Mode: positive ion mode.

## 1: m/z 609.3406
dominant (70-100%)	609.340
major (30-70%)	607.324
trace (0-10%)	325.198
Best ion formula, uncertain: C34H50NaO8+. This scan alone may not settle the call. Retention time: 449 s.

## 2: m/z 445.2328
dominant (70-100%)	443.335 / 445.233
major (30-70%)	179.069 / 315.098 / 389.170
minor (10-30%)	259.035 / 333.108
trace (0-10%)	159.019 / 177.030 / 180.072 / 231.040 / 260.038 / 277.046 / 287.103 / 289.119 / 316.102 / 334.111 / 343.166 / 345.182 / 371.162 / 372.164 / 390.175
Best ion formula, uncertain: C20H39NaO7P+. Retention time: 451 s.

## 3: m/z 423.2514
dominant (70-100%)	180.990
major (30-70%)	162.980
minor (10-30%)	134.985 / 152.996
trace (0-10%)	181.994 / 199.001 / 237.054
[M+H]+ of C20H39O7P; best candidate, uncertain: dibutyl 2-dibutoxyphosphorylbutanedioate, CCCCOC(=O)CC(C(=O)OCCCC)P(=O)(OCCCC)OCCCC. Retention time: 451 s.
Ranked candidates for C20H39O7P [M+H]+: dibutyl 2-dibutoxyphosphorylbutanedioate, CCCCOC(=O)CC(C(=O)OCCCC)P(=O)(OCCCC)OCCCC 64%; other 36%
Peak formulas, by exact mass: 237.054: C8H14O6P+; 180.990: C4H6O6P+; 162.980: C4H4O5P+; 152.996: C3H6O5P+; 134.985: C3H4O4P+

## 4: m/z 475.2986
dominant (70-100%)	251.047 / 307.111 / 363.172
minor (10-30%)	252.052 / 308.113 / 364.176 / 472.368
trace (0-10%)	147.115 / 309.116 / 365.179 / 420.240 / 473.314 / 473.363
Ion C28H44O4P+, likely [M+H]+ of C28H43O4P; structure open. Retention time: 483 s.
Ranked candidates for C28H43O4P [M+H]+: bis(2,4-ditert-butylphenyl) hydrogen phosphate, CC(C)(C)c1ccc(OP(=O)(O)Oc2ccc(C(C)(C)C)cc2C(C)(C)C)c(C(C)(C)C)c1 30%; bis(2,6-ditert-butylphenyl) hydrogen phosphate, CC(C)(C)c1cccc(C(C)(C)C)c1OP(=O)(O)Oc1c(C(C)(C)C)cccc1C(C)(C)C 7%; CC(C)(C)CC(C)(C)c1ccc(OP(=O)(O)Oc2ccc(C(C)(C)CC(C)(C)C)cc2)cc1 4%; bis(3,5-ditert-butylphenyl) hydrogen phosphate, CC(C)(C)c1cc(OP(=O)(O)Oc2cc(C(C)(C)C)cc(C(C)(C)C)c2)cc(C(C)(C)C)c1 3%; other 56%
Peak formulas, by exact mass: 363.172: C20H28O4P+; 307.111: C16H20O4P+; 251.047: C12H12O4P+

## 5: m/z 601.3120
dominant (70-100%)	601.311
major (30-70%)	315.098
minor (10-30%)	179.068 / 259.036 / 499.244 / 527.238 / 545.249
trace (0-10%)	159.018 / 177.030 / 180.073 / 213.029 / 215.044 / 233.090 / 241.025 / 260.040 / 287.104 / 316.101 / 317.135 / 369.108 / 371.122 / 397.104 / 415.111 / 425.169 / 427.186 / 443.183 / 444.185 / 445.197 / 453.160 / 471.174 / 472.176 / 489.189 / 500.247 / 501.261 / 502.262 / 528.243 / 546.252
Ion C28H51NaO10P+, likely [M+Na]+ of C28H51O10P; structure open. Retention time: 496 s.
Peak formulas, by exact mass: 601.311: C28H51NaO10P+ (precursor); 545.249: C24H43NaO10P+ (C4H8 lost); 501.261: C23H43NaO8P+; 499.244: C23H41NaO8P+; 445.197: C19H35NaO8P+; 443.183: C19H33NaO8P+; 315.098: C12H21NaO6P+; 259.036: C8H13NaO6P+; 215.044: C7H13NaO4P+; 213.029: C7H11NaO4P+; 179.068: C8H12NaO3+; 159.018: C4H9NaO3P+

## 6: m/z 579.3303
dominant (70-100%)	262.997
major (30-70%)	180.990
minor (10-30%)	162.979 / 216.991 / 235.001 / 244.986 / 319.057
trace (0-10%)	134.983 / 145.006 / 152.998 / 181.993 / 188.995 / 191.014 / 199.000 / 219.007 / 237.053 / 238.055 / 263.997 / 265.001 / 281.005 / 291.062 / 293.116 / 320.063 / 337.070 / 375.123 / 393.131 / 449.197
Best ion formula, uncertain: C28H52O10P+. Retention time: 498 s.
Peak formulas, by exact mass: 449.197: C20H34O9P+; 393.131: C16H26O9P+; 293.116: C12H22O6P+; 262.997: C8H8O8P+; 244.986: C8H6O7P+; 237.053: C8H14O6P+; 235.001: C7H8O7P+; 219.007: C7H8O6P+; 216.991: C7H6O6P+; 180.990: C4H6O6P+; 162.979: C4H4O5P+

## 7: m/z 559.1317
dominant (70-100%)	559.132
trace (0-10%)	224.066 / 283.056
Reads as siloxane background ion. This scan alone may not settle the call. Retention time: 511 s.

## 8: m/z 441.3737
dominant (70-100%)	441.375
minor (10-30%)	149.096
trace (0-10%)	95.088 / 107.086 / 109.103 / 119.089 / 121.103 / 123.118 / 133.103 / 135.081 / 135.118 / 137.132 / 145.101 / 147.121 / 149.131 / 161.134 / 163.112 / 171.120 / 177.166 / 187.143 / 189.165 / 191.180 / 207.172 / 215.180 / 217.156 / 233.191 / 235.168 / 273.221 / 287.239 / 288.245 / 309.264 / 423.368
[M+H]+ of C30H48O2, probably 11-oxo-alpha-amyrin, CC1CCC2(C)CCC3(C)C(=CC(=O)C4C5(C)CCC(O)C(C)(C)C5CCC43C)C2C1C. Likely class: Prenol lipids. Retention time: 537 s.
Ranked candidates for C30H48O2 [M+H]+: 11-oxo-alpha-amyrin, CC1CCC2(C)CCC3(C)C(=CC(=O)C4C5(C)CCC(O)C(C)(C)C5CCC43C)C2C1C 71%; 11-oxo-beta-amyrin, CC1(C)CCC2(C)CCC3(C)C(=CC(=O)C4C5(C)CCC(O)C(C)(C)C5CCC43C)C2C1 16%; other 13%
Peak formulas, by exact mass: 441.375: C30H49O2+ (precursor); 287.239: C20H31O+; 233.191: C16H25O+; 215.180: C16H23+; 191.180: C14H23+; 189.165: C14H21+; 163.112: C11H15O+; 149.096: C10H13O+; 145.101: C11H13+; 137.132: C10H17+; 135.118: C10H15+; 135.081: C9H11O+; 133.103: C10H13+; 123.118: C9H15+; 121.103: C9H13+; 107.086: C8H11+

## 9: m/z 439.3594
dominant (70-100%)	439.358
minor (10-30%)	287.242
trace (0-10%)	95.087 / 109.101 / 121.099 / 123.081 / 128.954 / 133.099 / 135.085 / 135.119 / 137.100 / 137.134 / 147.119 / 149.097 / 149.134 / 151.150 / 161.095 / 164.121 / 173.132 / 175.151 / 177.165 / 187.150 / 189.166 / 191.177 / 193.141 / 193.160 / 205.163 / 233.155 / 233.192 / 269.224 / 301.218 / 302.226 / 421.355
Best ion formula, uncertain: C30H47O2+. Retention time: 549 s.

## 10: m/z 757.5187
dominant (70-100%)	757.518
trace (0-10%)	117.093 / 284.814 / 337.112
Best ion formula, uncertain: C43H75NaO7P+. Another ion of the same compound would help confirm this. Retention time: 570 s.

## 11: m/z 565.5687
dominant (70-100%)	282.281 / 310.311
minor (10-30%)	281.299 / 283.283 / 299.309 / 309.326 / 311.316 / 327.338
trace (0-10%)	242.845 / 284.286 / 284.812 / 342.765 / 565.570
Best ion formula, uncertain: C36H73N2O2+. The call may need more than this one scan. Retention time: 581 s.
Ranked candidates for C36H72N2O2 [M+H]+: N-[2-(hexadecanoylamino)ethyl]octadecanamide, CCCCCCCCCCCCCCCCCC(=O)NCCNC(=O)CCCCCCCCCCCCCCC 11%; CCCCCCCCCCCCCCCC(=O)NCCN(CC)C(=O)CCCCCCCCCCCCCCC (in silico) 5%; other 84%
Peak formulas, by exact mass: 565.570: C36H73N2O2+ (precursor); 327.338: C20H43N2O+; 310.311: C20H40NO+; 282.281: C18H36NO+

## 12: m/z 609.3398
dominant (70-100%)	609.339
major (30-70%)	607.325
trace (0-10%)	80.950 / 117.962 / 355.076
Best ion formula, uncertain: C34H50NaO8+. This scan alone may not settle the call. Retention time: 613 s.

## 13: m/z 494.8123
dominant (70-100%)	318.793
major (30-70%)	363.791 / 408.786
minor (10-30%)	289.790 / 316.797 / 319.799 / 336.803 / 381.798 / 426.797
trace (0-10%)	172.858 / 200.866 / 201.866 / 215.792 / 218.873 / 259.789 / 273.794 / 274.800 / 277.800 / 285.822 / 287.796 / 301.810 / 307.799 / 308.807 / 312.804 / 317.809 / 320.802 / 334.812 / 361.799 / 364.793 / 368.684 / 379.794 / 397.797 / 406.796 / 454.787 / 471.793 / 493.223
Reads as inorganic or metal-containing ion. Retention time: 626 s.

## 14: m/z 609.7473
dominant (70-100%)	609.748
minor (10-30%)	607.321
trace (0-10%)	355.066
Reads as siloxane background ion. This scan alone may not settle the call. Retention time: 631 s.

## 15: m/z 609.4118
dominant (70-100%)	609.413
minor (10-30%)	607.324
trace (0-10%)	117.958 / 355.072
Reads as siloxane background ion. This scan alone may not settle the call. Retention time: 633 s.

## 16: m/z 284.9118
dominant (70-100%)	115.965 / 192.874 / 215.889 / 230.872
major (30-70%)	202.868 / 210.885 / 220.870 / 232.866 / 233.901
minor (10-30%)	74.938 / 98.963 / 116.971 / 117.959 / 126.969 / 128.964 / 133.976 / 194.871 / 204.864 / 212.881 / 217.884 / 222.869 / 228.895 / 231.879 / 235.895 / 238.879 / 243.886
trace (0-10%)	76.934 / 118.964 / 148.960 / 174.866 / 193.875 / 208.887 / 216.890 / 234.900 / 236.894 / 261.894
Reads as inorganic or metal-containing ion. Retention time: 649 s.

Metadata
Organism or sample type: Homo sapiens
Mass spectrometer: maXis
Run details: treatment: before probiotic supplement; clinical group: pregnant; method: C18 RP-UHPLC, positive, Bruker maXis Impact; material: vaginal swab
Data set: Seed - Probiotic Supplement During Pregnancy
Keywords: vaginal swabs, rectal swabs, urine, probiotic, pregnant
